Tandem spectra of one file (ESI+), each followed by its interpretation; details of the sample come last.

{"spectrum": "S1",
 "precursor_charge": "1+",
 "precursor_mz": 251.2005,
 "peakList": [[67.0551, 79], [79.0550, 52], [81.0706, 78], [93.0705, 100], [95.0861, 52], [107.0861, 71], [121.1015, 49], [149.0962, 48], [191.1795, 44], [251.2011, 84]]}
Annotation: Fragments with one fitting formula: 149.0962 C10H13O+, 121.1015 C9H13+, 107.0861 C8H11+, 95.0861 C7H11+, 93.0705 C7H9+. No confident formula. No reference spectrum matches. Eluted at 213 s.

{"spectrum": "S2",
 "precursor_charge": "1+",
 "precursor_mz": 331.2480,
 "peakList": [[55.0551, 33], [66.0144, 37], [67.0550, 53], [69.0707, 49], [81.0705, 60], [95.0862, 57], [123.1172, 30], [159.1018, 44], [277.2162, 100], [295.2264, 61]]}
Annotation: Fragments with one fitting formula: 159.1018 C8H15O3+, 123.1172 C9H15+, 95.0862 C7H11+, 81.0705 C6H9+. No confident formula. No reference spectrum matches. Eluted at 219 s.

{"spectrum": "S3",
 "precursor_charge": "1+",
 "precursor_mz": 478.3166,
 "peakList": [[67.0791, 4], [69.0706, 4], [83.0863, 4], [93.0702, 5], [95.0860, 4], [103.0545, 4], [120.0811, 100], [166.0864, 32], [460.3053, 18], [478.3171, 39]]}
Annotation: Fragments with one fitting formula: 120.0811 C8H10N+. Often a marker: 120.0811 (phenylalanine immonium); isomers are possible. No confident formula. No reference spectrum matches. Eluted at 219 s.

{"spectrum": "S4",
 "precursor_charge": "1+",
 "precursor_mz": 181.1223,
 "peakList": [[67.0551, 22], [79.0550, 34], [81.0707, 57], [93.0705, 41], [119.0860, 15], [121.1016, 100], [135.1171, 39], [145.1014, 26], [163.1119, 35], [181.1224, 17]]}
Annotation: Fragments with one fitting formula: 163.1119 C11H15O+, 135.1171 C10H15+, 121.1016 C9H13+, 119.0860 C9H11+, 93.0705 C7H9+. No confident formula. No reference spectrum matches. Eluted at 230 s.

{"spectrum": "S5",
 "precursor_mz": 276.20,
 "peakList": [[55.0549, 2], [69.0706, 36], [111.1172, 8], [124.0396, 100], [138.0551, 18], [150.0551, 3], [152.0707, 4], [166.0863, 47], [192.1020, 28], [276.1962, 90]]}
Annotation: Fragments with one fitting formula: 111.1172 C8H15+. No confident formula. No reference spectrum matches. Eluted at 233 s.

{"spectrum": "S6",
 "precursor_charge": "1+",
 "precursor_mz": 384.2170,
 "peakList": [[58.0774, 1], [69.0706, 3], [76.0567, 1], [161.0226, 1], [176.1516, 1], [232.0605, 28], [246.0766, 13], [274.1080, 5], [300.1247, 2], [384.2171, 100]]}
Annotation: No confident formula. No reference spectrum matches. Eluted at 237 s.

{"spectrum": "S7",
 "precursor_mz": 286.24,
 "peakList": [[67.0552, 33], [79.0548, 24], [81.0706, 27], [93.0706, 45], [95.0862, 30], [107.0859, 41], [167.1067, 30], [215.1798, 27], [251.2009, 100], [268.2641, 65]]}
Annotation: Fragments with one fitting formula: 95.0862 C7H11+, 81.0706 C6H9+, 79.0548 C6H7+. No confident formula. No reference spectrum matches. Eluted at 239 s.

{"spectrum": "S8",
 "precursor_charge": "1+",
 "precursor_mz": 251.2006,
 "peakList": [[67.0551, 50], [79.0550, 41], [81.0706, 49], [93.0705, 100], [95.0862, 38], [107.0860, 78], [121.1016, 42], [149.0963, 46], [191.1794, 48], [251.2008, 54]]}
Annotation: Fragments with one fitting formula: 149.0963 C10H13O+, 121.1016 C9H13+, 107.0860 C8H11+, 95.0862 C7H11+, 93.0705 C7H9+. No confident formula. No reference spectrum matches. Eluted at 240 s.

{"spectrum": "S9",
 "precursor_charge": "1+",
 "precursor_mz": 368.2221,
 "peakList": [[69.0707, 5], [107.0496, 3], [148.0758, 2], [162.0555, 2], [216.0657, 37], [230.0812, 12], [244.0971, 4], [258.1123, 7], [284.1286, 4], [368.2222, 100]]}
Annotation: Fragments with one fitting formula: 148.0758 C9H10NO+, 107.0496 C7H7O+. No confident formula. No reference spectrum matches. Eluted at 252 s.

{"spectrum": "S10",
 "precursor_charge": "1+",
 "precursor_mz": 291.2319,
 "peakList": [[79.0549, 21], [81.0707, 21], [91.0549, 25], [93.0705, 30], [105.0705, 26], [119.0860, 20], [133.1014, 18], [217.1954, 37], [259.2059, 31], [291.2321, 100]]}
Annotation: Fragments with one fitting formula: 133.1014 C10H13+, 119.0860 C9H11+, 105.0705 C8H9+, 93.0705 C7H9+, 91.0549 C7H7+. Often a marker: 91.0549 (benzyl or tropylium); isomers are possible. No confident formula. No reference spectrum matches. Eluted at 257 s.

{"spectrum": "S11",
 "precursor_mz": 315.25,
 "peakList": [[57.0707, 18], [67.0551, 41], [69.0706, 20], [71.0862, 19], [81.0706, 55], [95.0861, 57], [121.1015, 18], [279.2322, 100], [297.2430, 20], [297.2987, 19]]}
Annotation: Fragments with one fitting formula: 95.0861 C7H11+. No confident formula. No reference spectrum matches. Eluted at 263 s.

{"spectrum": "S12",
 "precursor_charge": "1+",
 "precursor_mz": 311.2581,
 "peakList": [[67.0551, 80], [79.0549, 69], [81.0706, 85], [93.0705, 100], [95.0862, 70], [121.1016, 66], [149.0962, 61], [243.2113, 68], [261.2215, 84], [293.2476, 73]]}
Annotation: Fragments with one fitting formula: 121.1016 C9H13+, 95.0862 C7H11+, 93.0705 C7H9+. No confident formula. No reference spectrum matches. Eluted at 273 s.

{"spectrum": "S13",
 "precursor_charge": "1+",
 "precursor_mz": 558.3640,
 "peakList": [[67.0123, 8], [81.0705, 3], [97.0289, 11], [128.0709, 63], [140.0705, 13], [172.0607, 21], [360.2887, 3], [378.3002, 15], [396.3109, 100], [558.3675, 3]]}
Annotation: Fragments with one fitting formula: 172.0607 C7H10NO4+, 140.0705 C7H10NO2+, 128.0709 C6H10NO2+, 97.0289 C5H5O2+. No confident formula. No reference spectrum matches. Eluted at 279 s.

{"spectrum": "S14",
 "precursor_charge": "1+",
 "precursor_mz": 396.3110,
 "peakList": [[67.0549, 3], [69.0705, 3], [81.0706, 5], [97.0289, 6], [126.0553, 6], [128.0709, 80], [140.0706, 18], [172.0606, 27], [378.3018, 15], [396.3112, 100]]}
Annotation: Fragments with one fitting formula: 140.0706 C7H10NO2+, 128.0709 C6H10NO2+, 126.0553 C6H8NO2+, 97.0289 C5H5O2+, 81.0706 C6H9+. No confident formula. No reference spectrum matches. Eluted at 280 s.

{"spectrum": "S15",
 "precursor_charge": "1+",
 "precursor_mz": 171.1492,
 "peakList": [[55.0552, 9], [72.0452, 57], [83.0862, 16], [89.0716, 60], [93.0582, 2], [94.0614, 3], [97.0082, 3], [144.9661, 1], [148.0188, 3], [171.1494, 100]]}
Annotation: Fragments with one fitting formula: 89.0716 C3H9N2O+, 83.0862 C6H11+. No confident formula. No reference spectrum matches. Eluted at 301 s.

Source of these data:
Organism or sample type: Epicoccum nigrum
MS platform: Q Exactive Plus
Preparation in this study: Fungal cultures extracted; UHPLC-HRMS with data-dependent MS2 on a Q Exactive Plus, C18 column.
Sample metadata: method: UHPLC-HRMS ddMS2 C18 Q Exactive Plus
Dataset: environmental fungi dataset 01
Accession: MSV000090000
